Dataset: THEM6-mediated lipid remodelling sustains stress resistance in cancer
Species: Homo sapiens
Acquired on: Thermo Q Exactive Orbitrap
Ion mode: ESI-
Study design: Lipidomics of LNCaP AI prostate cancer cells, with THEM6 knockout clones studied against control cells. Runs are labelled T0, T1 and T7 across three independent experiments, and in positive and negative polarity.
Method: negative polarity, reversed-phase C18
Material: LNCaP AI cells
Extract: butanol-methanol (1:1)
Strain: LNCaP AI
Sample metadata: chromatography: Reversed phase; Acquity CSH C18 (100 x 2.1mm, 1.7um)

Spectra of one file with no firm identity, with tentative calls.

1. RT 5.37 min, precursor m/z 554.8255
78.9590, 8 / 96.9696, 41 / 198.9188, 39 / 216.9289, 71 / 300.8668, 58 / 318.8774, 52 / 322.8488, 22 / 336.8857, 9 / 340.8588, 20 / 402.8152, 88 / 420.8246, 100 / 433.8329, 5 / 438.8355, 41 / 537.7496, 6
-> Reads as inorganic or metal-containing ion. Confidence 0.80.

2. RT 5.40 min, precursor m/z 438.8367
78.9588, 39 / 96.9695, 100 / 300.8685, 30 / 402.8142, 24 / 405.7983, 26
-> Reads as inorganic or metal-containing ion. Confidence 0.80.

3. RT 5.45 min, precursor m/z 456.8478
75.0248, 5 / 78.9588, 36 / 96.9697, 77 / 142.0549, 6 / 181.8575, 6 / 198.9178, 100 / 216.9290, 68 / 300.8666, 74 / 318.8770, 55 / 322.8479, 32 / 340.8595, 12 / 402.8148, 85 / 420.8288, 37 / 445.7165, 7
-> Reads as inorganic or metal-containing ion. Confidence 0.80.

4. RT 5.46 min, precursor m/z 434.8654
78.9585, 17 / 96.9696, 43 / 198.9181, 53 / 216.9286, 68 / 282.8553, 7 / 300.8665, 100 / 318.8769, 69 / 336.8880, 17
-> Reads as inorganic or metal-containing ion. Confidence 0.80.

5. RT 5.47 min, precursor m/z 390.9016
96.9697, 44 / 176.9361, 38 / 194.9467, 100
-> Reads as inorganic or metal-containing ion. Confidence 0.80.

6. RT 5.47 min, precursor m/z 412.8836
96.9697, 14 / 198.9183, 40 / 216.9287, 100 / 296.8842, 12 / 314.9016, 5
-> Reads as inorganic or metal-containing ion. Confidence 0.80.

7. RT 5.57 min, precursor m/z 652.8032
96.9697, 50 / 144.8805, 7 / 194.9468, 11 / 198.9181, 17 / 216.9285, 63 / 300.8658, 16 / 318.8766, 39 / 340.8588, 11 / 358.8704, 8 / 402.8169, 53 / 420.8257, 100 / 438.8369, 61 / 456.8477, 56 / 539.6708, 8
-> Reads as inorganic or metal-containing ion. Confidence 0.80.

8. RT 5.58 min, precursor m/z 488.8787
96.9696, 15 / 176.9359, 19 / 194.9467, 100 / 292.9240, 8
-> Reads as inorganic or metal-containing ion. Confidence 0.80.

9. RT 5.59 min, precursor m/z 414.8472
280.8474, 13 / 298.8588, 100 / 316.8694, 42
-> Reads as inorganic or metal-containing ion. Confidence 0.80.

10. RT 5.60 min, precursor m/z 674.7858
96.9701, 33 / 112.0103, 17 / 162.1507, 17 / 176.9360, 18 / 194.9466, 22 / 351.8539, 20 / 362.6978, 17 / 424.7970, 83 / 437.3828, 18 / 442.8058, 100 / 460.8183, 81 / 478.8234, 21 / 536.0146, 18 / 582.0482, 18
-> Reads as inorganic or metal-containing ion. Confidence 0.80.

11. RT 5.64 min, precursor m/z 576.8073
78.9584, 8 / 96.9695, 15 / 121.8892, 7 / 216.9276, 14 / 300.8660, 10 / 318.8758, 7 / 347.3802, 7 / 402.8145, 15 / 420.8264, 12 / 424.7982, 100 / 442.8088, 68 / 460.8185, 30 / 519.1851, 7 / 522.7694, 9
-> Reads as inorganic or metal-containing ion. Confidence 0.80.

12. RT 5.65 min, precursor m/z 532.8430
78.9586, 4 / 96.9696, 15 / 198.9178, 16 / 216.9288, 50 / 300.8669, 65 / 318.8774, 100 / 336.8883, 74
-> Reads as inorganic or metal-containing ion. Confidence 0.80.

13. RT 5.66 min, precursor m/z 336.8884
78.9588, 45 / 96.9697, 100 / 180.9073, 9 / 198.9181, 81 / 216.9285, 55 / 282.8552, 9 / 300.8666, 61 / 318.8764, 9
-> Reads as inorganic or metal-containing ion. Confidence 0.80.

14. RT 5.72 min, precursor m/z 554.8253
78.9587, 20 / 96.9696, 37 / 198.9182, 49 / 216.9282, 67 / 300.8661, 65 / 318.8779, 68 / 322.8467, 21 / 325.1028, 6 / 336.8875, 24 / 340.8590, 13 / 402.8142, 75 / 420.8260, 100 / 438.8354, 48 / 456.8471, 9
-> Reads as inorganic or metal-containing ion. Confidence 0.80.

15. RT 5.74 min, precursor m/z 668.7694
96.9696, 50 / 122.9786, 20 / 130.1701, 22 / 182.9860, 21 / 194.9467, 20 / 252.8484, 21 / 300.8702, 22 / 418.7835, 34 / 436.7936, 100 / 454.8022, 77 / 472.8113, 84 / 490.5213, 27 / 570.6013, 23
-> Reads as inorganic or metal-containing ion. Confidence 0.80.

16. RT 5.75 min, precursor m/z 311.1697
53.9327, 1 / 183.0119, 3 "C8H7O3S-" / 224.9561, 1 / 311.1691, 100 "precursor"
-> [M-H]- of C17H28O3S; probably C11-LAS, CCCCCCC(CCCC)c1ccc(S(=O)(=O)O)cc1 or a near isomer. Confidence 0.78.
Possible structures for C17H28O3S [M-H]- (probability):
C11-LAS, CCCCCCC(CCCC)c1ccc(S(=O)(=O)O)cc1 0.35
4-undecan-3-ylbenzenesulfonic acid, CCCCCCCCC(CC)c1ccc(S(=O)(=O)O)cc1 0.16
4-undecylbenzenesulfonic acid, CCCCCCCCCCCc1ccc(S(=O)(=O)O)cc1 0.07
other 0.42

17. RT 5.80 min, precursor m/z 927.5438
78.9586, 15 "O3P-" / 152.9959, 100 "C3H6O5P-" / 281.2484, 10 "C18H33O2-" / 435.2528, 30 / 927.5403, 15 "precursor"
-> Tentatively CCCCCCCCC=CCCCCCCCC(=O)OCC(O)COP(=O)(O)OCC(O)COP(=O)(O)OCC(O)COC(=O)CCCCCCCC=CCCCCCCCC or a related isomer (C45H86O15P2, [M-H]-). Confidence 0.54.
Possible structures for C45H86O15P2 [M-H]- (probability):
CCCCCCCCC=CCCCCCCCC(=O)OCC(O)COP(=O)(O)OCC(O)COP(=O)(O)OCC(O)COC(=O)CCCCCCCC=CCCCCCCCC 0.54
other 0.46

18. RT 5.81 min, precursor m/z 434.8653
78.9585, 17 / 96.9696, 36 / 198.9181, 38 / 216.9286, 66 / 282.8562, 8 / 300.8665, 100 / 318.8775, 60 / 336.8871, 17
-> Reads as inorganic or metal-containing ion. Confidence 0.80.

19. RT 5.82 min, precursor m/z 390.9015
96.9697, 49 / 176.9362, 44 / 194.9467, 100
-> Reads as inorganic or metal-containing ion. Confidence 0.80.

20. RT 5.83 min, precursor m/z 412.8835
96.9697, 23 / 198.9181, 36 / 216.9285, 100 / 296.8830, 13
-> Reads as inorganic or metal-containing ion. Confidence 0.80.

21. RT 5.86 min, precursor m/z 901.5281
72.9178, 4 / 78.9587, 18 "O3P-" / 130.9117, 4 / 152.9960, 100 "C3H6O5P-" / 176.8312, 5 / 281.2481, 6 "C18H33O2-" / 311.1358, 4 "C12H23O9-" / 409.2359, 24 "C19H38O7P-" / 435.2488, 20 / 461.9322, 5 / 536.2276, 5 / 901.5246, 8 "precursor"
-> Tentative composition C43H83O15P2-. Class: Glycerophospholipids. Confidence 0.52.
Possible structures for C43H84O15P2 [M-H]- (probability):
CCCCCCCCC=CCCCCCCCC(=O)OCC(O)COP(=O)(O)OCC(O)COP(=O)(O)OCC(O)COC(=O)CCCCCCCCCCCCCCC 0.30
other 0.70

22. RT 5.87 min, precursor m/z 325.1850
91.9653, 1 / 173.9870, 1 / 183.0118, 4 "C8H7O3S-" / 325.1847, 100 "precursor"
-> Tentative composition C18H29O3S-. Class: Benzene and substituted derivatives. Confidence 0.55.
Possible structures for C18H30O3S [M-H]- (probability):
Dodecylbenzenesulfonic acid, CCCCCCCCCCCCc1ccc(S(=O)(=O)O)cc1 0.30
4-dodecan-3-ylbenzenesulfonic acid, CCCCCCCCCC(CC)c1ccc(S(=O)(=O)O)cc1 0.04
other 0.66

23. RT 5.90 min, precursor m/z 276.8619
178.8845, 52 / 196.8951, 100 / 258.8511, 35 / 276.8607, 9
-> Reads as inorganic or metal-containing ion. Confidence 0.80.

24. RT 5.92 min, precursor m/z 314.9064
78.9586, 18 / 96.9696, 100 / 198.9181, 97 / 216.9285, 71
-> Reads as inorganic or metal-containing ion. Confidence 0.80.

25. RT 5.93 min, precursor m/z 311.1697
156.1755, 1 / 183.0120, 2 "C8H7O3S-" / 311.1691, 100 "precursor"
-> [M-H]- of C17H28O3S; probably C11-LAS, CCCCCCC(CCCC)c1ccc(S(=O)(=O)O)cc1 or a near isomer. This scan alone may not settle the call. Confidence 0.72.
Possible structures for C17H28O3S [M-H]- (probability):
C11-LAS, CCCCCCC(CCCC)c1ccc(S(=O)(=O)O)cc1 0.28
4-undecan-3-ylbenzenesulfonic acid, CCCCCCCCC(CC)c1ccc(S(=O)(=O)O)cc1 0.13
4-undecylbenzenesulfonic acid, CCCCCCCCCCCc1ccc(S(=O)(=O)O)cc1 0.06
other 0.53

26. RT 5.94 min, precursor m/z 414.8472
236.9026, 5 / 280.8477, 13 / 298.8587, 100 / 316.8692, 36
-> Reads as inorganic or metal-containing ion. Confidence 0.80.

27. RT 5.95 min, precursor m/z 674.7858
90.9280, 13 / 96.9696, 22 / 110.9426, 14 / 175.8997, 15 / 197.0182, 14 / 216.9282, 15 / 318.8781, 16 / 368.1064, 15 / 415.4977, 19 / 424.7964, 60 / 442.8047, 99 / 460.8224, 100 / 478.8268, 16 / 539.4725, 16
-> Reads as inorganic or metal-containing ion. Confidence 0.80.

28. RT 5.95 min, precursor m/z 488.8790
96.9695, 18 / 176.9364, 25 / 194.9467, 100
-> Reads as inorganic or metal-containing ion. Confidence 0.80.

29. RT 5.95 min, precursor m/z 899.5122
78.9589, 53 "O3P-" / 96.9696, 12 "H2O4P-" / 152.9962, 40 "C3H6O5P-" / 171.0065, 100 "C3H8O6P-" / 253.2175, 57 "C16H29O2-" / 281.2484, 15 "C18H33O2-" / 312.9909, 8 / 414.7849, 8 / 671.4705, 13 / 899.5123, 10 "precursor"
-> Tentative composition C43H81O15P2-. Confidence 0.65.
Possible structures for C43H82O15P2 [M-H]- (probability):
CCCCCCC=CCCCCCCCC(=O)OCC(COP(=O)(O)OCC(O)COP(=O)(O)OCC(O)CO)OC(=O)CCCCCCCC=CCCCCCCCC (in silico) 0.15
other 0.85
